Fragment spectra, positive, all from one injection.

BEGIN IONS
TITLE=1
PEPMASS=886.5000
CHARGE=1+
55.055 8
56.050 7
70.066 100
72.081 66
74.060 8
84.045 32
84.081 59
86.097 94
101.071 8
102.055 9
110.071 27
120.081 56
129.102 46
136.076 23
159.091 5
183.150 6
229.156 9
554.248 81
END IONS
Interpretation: By mass alone: 136.076 C8H10NO+, 129.102 C6H13N2O+, 120.081 C8H10N+, 110.071 C5H8N3+, 102.055 C4H8NO2+, 101.071 C4H9N2O+, 86.097 C5H12N+, 84.081 C5H10N+, 84.045 C4H6NO+, 74.060 C3H8NO+, 72.081 C4H10N+, 70.066 C4H8N+, 56.050 C3H6N+, 55.055 C4H7+. Commonly read as 136.076 (tyrosine immonium), 120.081 (phenylalanine immonium), 110.071 (histidine immonium), though other structures fit. No formula scored well. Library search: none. Retention 4.3 min.

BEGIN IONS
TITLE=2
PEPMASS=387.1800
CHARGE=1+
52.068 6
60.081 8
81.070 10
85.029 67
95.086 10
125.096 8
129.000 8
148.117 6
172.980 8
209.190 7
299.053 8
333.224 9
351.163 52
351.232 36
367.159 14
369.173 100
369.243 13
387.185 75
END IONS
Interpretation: By mass alone: 125.096 C8H13O+, 95.086 C7H11+, 85.029 C4H5O2+, 81.070 C6H9+, 60.081 C3H10N+. Commonly read as 85.029 (the acylcarnitine marker), though other structures fit. No formula scored well. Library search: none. Retention 4.3 min.

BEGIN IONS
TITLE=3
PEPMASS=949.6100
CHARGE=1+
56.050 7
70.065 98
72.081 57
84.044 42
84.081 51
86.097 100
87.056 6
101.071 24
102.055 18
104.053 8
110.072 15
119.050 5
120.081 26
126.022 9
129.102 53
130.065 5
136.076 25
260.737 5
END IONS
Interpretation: By mass alone: 136.076 C8H10NO+, 129.102 C6H13N2O+, 120.081 C8H10N+, 110.072 C5H8N3+, 102.055 C4H8NO2+, 101.071 C4H9N2O+, 87.056 C3H7N2O+, 86.097 C5H12N+, 84.081 C5H10N+, 84.044 C4H6NO+, 72.081 C4H10N+, 70.065 C4H8N+, 56.050 C3H6N+. Commonly read as 136.076 (tyrosine immonium), 120.081 (phenylalanine immonium), 110.072 (histidine immonium), though other structures fit. No formula scored well. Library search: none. Retention 3.9 min.

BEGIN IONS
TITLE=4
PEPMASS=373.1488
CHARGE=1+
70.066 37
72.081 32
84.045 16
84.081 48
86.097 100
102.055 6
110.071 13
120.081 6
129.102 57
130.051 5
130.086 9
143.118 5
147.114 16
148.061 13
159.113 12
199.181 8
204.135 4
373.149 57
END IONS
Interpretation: By mass alone: 159.113 C7H15N2O2+, 148.061 C5H10NO4+, 147.114 C6H15N2O2+, 130.086 C6H12NO2+, 129.102 C6H13N2O+, 120.081 C8H10N+, 110.071 C5H8N3+, 102.055 C4H8NO2+, 86.097 C5H12N+, 84.081 C5H10N+, 84.045 C4H6NO+, 72.081 C4H10N+, 70.066 C4H8N+. Commonly read as 86.097 (leucine or isoleucine immonium), 84.081 (lysine or pipecolate immonium), 84.045 (glutamate or glutamine fragment), though other structures fit. No formula scored well. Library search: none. Retention 1.9 min.

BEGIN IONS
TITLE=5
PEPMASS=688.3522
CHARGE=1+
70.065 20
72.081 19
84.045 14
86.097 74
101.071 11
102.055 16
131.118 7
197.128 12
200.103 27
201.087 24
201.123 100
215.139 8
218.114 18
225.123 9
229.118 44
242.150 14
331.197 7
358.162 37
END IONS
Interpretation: By mass alone: 131.118 C6H15N2O+, 102.055 C4H8NO2+, 101.071 C4H9N2O+, 86.097 C5H12N+, 84.045 C4H6NO+, 72.081 C4H10N+, 70.065 C4H8N+. Commonly read as 86.097 (leucine or isoleucine immonium), 70.065 (proline immonium), though other structures fit. No formula scored well. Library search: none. Retention 2.8 min.

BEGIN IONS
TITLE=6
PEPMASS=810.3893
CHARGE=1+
70.066 73 C4H8N+
72.081 43 C4H10N+
84.045 24 C4H6NO+
84.081 11 C5H10N+
86.096 100 C5H12N+
101.071 23 C4H9N2O+
102.055 26 C4H8NO2+
110.071 22 C5H8N3+
120.081 99 C8H10N+
129.102 12 C6H13N2O+
136.076 22 C8H10NO+
155.082 22 C7H11N2O2+
187.144 23 C9H19N2O2+
217.081 17 C6H11N5O4+•
217.099 12
235.108 18 C12H15N2O3+
245.077 11 C9H13N2O6+
263.103 22 C13H15N2O4+
END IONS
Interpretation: Best ion formula, uncertain: C36H56N7O14+. Retention 2.9 min.

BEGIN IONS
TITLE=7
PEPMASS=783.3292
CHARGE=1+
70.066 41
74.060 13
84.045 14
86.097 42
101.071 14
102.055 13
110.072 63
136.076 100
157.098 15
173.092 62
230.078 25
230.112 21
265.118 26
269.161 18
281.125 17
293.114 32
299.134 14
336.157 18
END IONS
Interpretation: By mass alone: 173.092 C7H13N2O3+, 157.098 C7H13N2O2+, 136.076 C8H10NO+, 110.072 C5H8N3+, 102.055 C4H8NO2+, 101.071 C4H9N2O+, 86.097 C5H12N+, 84.045 C4H6NO+, 74.060 C3H8NO+, 70.066 C4H8N+. Commonly read as 136.076 (tyrosine immonium), 110.072 (histidine immonium), 86.097 (leucine or isoleucine immonium), though other structures fit. No formula scored well. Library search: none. Retention 2.3 min.

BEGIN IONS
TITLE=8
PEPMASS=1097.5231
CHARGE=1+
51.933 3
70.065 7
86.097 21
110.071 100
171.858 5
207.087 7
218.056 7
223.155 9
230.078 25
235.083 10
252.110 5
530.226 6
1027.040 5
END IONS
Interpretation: By mass alone: 110.071 C5H8N3+, 86.097 C5H12N+, 70.065 C4H8N+. Commonly read as 110.071 (histidine immonium), 86.097 (leucine or isoleucine immonium), though other structures fit. No formula scored well. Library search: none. Retention 2.9 min.

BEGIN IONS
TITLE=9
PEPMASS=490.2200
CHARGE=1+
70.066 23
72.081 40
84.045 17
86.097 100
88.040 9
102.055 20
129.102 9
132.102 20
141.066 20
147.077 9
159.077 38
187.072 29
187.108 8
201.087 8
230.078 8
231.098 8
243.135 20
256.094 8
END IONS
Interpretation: By mass alone: 159.077 C6H11N2O3+, 147.077 C5H11N2O3+, 141.066 C6H9N2O2+, 132.102 C6H14NO2+, 129.102 C6H13N2O+, 102.055 C4H8NO2+, 88.040 C3H6NO2+, 86.097 C5H12N+, 84.045 C4H6NO+, 72.081 C4H10N+, 70.066 C4H8N+. Commonly read as 86.097 (leucine or isoleucine immonium), 84.045 (glutamate or glutamine fragment), 70.066 (proline immonium), though other structures fit. No formula scored well. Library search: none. Retention 1.2 min.

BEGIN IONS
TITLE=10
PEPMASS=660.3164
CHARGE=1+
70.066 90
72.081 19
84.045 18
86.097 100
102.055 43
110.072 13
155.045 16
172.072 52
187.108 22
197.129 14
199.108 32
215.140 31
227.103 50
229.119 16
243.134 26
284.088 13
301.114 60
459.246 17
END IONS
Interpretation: By mass alone: 172.072 C6H10N3O3+, 155.045 C6H7N2O3+, 110.072 C5H8N3+, 102.055 C4H8NO2+, 86.097 C5H12N+, 84.045 C4H6NO+, 72.081 C4H10N+, 70.066 C4H8N+. Commonly read as 86.097 (leucine or isoleucine immonium), 84.045 (glutamate or glutamine fragment), 70.066 (proline immonium), though other structures fit. Formula candidates: C30H50N3O11S+ 0.17. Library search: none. Retention 2.6 min.

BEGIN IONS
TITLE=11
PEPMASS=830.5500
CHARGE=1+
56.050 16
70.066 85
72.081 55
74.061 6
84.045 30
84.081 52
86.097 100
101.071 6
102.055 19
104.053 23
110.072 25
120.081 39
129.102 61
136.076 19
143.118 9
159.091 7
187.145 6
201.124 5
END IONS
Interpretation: By mass alone: 159.091 C10H11N2+, 143.118 C7H15N2O+, 136.076 C8H10NO+, 129.102 C6H13N2O+, 120.081 C8H10N+, 110.072 C5H8N3+, 102.055 C4H8NO2+, 101.071 C4H9N2O+, 86.097 C5H12N+, 84.081 C5H10N+, 84.045 C4H6NO+, 74.061 C3H8NO+, 72.081 C4H10N+, 70.066 C4H8N+, 56.050 C3H6N+. Commonly read as 136.076 (tyrosine immonium), 120.081 (phenylalanine immonium), 110.072 (histidine immonium), though other structures fit. No formula scored well. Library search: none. Retention 4.0 min.

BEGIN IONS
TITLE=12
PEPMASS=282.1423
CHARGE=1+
70.065 4 C4H8N+
72.081 2 C4H10N+
78.994 2
84.045 5 C4H6NO+
84.081 3 C5H10N+
86.097 13 C5H12N+
89.060 5 C4H9O2+
110.071 4 C5H8N3+
120.081 22 C8H10N+
121.085 3
129.102 5 C6H13N2O+
134.096 2 C9H12N+
136.076 5 C8H10NO+
166.085 3 C7H13NNaO2+
198.077 2 C9H12NO4+ (C2H9N2Na lost)
256.316 2
264.018 4
282.143 100 precursor
END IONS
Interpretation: Likely formula C11H21N3O4 ([M+Na]+, ion C11H21N3NaO4+). Class: Carboxylic acids and derivatives. This ion alone may not settle the call. Retention 1.5 min.

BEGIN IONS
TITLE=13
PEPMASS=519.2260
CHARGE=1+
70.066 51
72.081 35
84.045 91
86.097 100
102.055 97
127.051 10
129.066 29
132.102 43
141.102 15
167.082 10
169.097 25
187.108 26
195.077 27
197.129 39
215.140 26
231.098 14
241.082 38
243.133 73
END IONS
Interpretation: By mass alone: 169.097 C8H13N2O2+, 167.082 C8H11N2O2+, 141.102 C7H13N2O+, 132.102 C6H14NO2+, 129.066 C5H9N2O2+, 127.051 C5H7N2O2+, 102.055 C4H8NO2+, 86.097 C5H12N+, 84.045 C4H6NO+, 72.081 C4H10N+, 70.066 C4H8N+. Commonly read as 86.097 (leucine or isoleucine immonium), 84.045 (glutamate or glutamine fragment), 70.066 (proline immonium), though other structures fit. No formula scored well. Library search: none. Retention 1.4 min.

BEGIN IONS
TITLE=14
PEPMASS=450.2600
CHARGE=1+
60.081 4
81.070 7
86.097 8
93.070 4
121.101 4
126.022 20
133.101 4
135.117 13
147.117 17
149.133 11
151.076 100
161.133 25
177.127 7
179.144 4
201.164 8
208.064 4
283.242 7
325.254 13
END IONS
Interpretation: By mass alone: 161.133 C12H17+, 149.133 C11H17+, 147.117 C11H15+, 135.117 C10H15+, 86.097 C5H12N+, 81.070 C6H9+. Formula candidates: C21H41NO7P+ 0.17. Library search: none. Retention 4.2 min.

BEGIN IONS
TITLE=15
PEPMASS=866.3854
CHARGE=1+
70.066 13 C4H8N+
84.045 11 C4H6NO+
84.081 24 C5H10N+
101.071 43 C4H9N2O+
110.071 98 C5H8N3+
112.039 12 C5H6NO2+
120.081 21 C8H10N+
129.066 66 C5H9N2O2+
129.102 21 C6H13N2O+
130.087 12 C6H12NO2+
147.113 12 C6H15N2O2+
240.099 100
258.109 34 C10H16N3O5+
262.139 20 C10H20N3O5+
329.146 27
347.183 9 C16H23N6O3+
365.193 12
409.208 10
END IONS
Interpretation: Best ion formula, uncertain: C37H56N9O15+. Retention 2.1 min.
Possible structures for C37H55N9O15 [M+H]+ (probability): CC(=O)NC(CO)C(=O)NC(CCC(N)=O)C(=O)NC(C)C(=O)NC(CCC(=O)O)C(=O)NC(Cc1ccccc1)C(=O)NC(CC(=O)O)C(=O)NC(CCCCN)C(=O)O (in silico) 0.11; something else 0.89

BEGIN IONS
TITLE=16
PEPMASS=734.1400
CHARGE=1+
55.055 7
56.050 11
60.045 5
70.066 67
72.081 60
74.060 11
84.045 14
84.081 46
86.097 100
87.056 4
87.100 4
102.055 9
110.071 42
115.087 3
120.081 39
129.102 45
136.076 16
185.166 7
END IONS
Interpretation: By mass alone: 136.076 C8H10NO+, 129.102 C6H13N2O+, 120.081 C8H10N+, 110.071 C5H8N3+, 102.055 C4H8NO2+, 86.097 C5H12N+, 84.081 C5H10N+, 84.045 C4H6NO+, 74.060 C3H8NO+, 72.081 C4H10N+, 70.066 C4H8N+, 56.050 C3H6N+, 55.055 C4H7+. Commonly read as 136.076 (tyrosine immonium), 120.081 (phenylalanine immonium), 110.071 (histidine immonium), though other structures fit. No formula scored well. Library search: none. Retention 4.5 min.

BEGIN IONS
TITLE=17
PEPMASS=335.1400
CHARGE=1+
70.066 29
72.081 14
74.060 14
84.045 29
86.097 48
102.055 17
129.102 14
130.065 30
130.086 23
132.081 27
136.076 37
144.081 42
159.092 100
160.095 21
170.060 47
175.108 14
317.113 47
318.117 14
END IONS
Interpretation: By mass alone: 159.092 C10H11N2+, 144.081 C10H10N+, 136.076 C8H10NO+, 132.081 C9H10N+, 130.086 C6H12NO2+, 130.065 C9H8N+, 129.102 C6H13N2O+, 102.055 C4H8NO2+, 86.097 C5H12N+, 84.045 C4H6NO+, 74.060 C3H8NO+, 72.081 C4H10N+, 70.066 C4H8N+. Commonly read as 159.092 (tryptophan immonium), 136.076 (tyrosine immonium), 130.065 (indole methylene), though other structures fit. No formula scored well. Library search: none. Retention 0.8 min.

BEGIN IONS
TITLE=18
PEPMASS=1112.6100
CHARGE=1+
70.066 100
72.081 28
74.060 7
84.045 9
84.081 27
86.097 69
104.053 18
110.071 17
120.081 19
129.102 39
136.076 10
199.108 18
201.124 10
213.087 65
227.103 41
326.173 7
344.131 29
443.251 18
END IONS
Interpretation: By mass alone: 136.076 C8H10NO+, 129.102 C6H13N2O+, 120.081 C8H10N+, 110.071 C5H8N3+, 86.097 C5H12N+, 84.081 C5H10N+, 84.045 C4H6NO+, 74.060 C3H8NO+, 72.081 C4H10N+, 70.066 C4H8N+. Commonly read as 120.081 (phenylalanine immonium), 110.071 (histidine immonium), 86.097 (leucine or isoleucine immonium), though other structures fit. No formula scored well. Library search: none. Retention 3.8 min.

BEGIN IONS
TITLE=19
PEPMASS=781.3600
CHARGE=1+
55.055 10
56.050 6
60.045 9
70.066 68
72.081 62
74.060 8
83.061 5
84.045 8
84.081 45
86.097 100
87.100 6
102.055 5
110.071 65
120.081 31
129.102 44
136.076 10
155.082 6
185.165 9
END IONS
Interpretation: By mass alone: 155.082 C7H11N2O2+, 136.076 C8H10NO+, 129.102 C6H13N2O+, 120.081 C8H10N+, 110.071 C5H8N3+, 102.055 C4H8NO2+, 86.097 C5H12N+, 84.081 C5H10N+, 84.045 C4H6NO+, 74.060 C3H8NO+, 72.081 C4H10N+, 70.066 C4H8N+, 60.045 C2H6NO+, 56.050 C3H6N+, 55.055 C4H7+. Commonly read as 120.081 (phenylalanine immonium), 110.071 (histidine immonium), 86.097 (leucine or isoleucine immonium), though other structures fit. No formula scored well. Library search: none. Retention 4.5 min.

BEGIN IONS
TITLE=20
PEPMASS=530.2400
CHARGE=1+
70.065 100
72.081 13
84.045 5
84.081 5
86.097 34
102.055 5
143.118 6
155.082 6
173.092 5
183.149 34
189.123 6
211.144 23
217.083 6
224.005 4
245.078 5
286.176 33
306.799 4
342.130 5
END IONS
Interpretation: By mass alone: 173.092 C7H13N2O3+, 155.082 C7H11N2O2+, 143.118 C7H15N2O+, 102.055 C4H8NO2+, 86.097 C5H12N+, 72.081 C4H10N+, 70.065 C4H8N+. Commonly read as 86.097 (leucine or isoleucine immonium), 70.065 (proline immonium), though other structures fit. No formula scored well. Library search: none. Retention 1.2 min.

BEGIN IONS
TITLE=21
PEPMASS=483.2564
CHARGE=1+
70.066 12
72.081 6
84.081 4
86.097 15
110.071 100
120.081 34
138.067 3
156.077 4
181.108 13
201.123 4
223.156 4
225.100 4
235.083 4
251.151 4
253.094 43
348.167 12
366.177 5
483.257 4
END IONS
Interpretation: By mass alone: 120.081 C8H10N+, 110.071 C5H8N3+, 86.097 C5H12N+, 72.081 C4H10N+, 70.066 C4H8N+. Commonly read as 120.081 (phenylalanine immonium), 110.071 (histidine immonium), though other structures fit. Formula candidates: C21H35N6O7+ 0.20. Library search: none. Retention 1.1 min.

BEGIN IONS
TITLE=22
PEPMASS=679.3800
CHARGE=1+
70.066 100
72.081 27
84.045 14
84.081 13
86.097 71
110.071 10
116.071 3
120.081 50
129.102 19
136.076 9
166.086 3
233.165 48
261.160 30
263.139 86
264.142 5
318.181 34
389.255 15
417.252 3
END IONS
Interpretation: By mass alone: 136.076 C8H10NO+, 129.102 C6H13N2O+, 120.081 C8H10N+, 110.071 C5H8N3+, 86.097 C5H12N+, 84.081 C5H10N+, 84.045 C4H6NO+, 72.081 C4H10N+, 70.066 C4H8N+. Commonly read as 120.081 (phenylalanine immonium), 86.097 (leucine or isoleucine immonium), 70.066 (proline immonium), though other structures fit. No formula scored well. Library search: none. Retention 3.9 min.

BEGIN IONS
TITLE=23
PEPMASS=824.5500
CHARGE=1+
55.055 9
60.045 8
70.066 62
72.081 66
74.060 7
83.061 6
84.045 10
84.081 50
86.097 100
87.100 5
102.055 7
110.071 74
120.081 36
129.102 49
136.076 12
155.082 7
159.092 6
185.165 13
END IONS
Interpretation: By mass alone: 159.092 C10H11N2+, 155.082 C7H11N2O2+, 136.076 C8H10NO+, 129.102 C6H13N2O+, 120.081 C8H10N+, 110.071 C5H8N3+, 102.055 C4H8NO2+, 86.097 C5H12N+, 84.081 C5H10N+, 84.045 C4H6NO+, 83.061 C4H7N2+, 74.060 C3H8NO+, 72.081 C4H10N+, 70.066 C4H8N+, 60.045 C2H6NO+, 55.055 C4H7+. Commonly read as 120.081 (phenylalanine immonium), 110.071 (histidine immonium), 86.097 (leucine or isoleucine immonium), though other structures fit. No formula scored well. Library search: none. Retention 4.5 min.

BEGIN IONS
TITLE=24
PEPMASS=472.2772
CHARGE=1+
70.066 100 C4H8N+
72.081 28 C4H10N+
84.045 28 C4H6NO+
84.081 15 C5H10N+
86.097 79 C5H12N+
88.039 18 C3H6NO2+
102.055 20 C4H8NO2+
110.071 30 C5H8N3+
136.076 12 C8H10NO+
156.077 40 C6H10N3O2+
157.097 14 C7H13N2O2+
167.082 23 C8H11N2O2+
181.061 22 C8H9N2O3+
185.093 24 C8H13N2O3+
217.083 26 C8H13N2O5+
244.130 13 C10H18N3O4+
245.078 15 C9H13N2O6+
280.167 14 C16H24O4+•
END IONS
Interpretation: Likely formula C21H37N5O7 ([M+H]+, ion C21H38N5O7+). This scan alone may not settle the call. Retention 2.1 min.

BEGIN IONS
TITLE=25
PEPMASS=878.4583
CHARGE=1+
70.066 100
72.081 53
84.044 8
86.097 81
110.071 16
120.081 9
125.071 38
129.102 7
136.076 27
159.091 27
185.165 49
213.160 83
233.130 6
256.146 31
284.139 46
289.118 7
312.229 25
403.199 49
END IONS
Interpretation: By mass alone: 159.091 C10H11N2+, 136.076 C8H10NO+, 129.102 C6H13N2O+, 125.071 C6H9N2O+, 120.081 C8H10N+, 110.071 C5H8N3+, 86.097 C5H12N+, 84.044 C4H6NO+, 72.081 C4H10N+, 70.066 C4H8N+. Commonly read as 159.091 (tryptophan immonium), 136.076 (tyrosine immonium), 110.071 (histidine immonium), though other structures fit. No formula scored well. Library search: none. Retention 3.6 min.

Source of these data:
Sample origin: Mus musculus
Instrument: Q Exactive
Preparation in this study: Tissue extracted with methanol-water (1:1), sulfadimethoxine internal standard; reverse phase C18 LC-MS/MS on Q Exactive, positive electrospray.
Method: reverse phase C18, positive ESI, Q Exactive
Extract: methanol-water (1:1)
Dataset: ABX 3D Mouse Plates 1-16
